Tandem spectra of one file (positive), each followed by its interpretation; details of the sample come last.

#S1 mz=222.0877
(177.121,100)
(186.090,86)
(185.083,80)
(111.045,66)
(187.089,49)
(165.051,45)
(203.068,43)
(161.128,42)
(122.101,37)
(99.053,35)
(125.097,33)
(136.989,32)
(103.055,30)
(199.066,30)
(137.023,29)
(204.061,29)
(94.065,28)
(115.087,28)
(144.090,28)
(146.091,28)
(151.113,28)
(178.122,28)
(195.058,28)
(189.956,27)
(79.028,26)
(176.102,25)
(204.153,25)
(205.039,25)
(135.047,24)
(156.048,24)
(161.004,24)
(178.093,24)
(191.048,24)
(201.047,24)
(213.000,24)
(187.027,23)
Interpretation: Fragments with one fitting formula: 125.097 C8H13O+, 103.055 C8H7+, 94.065 C6H8N+. It comes off at 36 s.

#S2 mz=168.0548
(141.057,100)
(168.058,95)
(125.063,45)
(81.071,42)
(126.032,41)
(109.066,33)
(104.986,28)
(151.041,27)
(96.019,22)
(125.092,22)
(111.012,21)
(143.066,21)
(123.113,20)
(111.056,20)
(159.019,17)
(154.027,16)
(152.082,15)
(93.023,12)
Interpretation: Mass differences fit C2H5NO2 to 93.023. It comes off at 103 s.

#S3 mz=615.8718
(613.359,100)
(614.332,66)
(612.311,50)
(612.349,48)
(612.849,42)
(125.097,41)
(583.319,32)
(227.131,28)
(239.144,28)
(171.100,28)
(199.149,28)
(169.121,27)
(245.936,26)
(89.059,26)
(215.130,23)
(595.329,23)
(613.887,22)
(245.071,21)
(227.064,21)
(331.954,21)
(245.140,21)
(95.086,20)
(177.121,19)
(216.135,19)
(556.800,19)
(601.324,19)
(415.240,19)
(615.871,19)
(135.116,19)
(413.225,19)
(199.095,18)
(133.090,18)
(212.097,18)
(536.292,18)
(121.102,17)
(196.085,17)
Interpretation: Mass differences fit C3H9N to 556.800. Fragments with one fitting formula: 125.097 C8H13O+, 95.086 C7H11+, 89.059 C4H9O2+. It comes off at 296 s.

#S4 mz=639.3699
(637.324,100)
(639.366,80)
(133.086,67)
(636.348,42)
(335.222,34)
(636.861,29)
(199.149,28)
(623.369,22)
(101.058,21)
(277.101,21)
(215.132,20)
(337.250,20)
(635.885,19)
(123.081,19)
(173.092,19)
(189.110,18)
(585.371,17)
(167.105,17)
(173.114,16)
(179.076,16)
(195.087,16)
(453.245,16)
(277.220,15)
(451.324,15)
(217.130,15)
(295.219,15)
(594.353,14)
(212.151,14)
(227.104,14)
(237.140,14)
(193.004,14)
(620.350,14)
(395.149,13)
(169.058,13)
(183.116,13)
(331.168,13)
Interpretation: Fragments with one fitting formula: 173.092 C7H13N2O3+, 133.086 C6H13O3+, 123.081 C8H11O+. It comes off at 308 s.
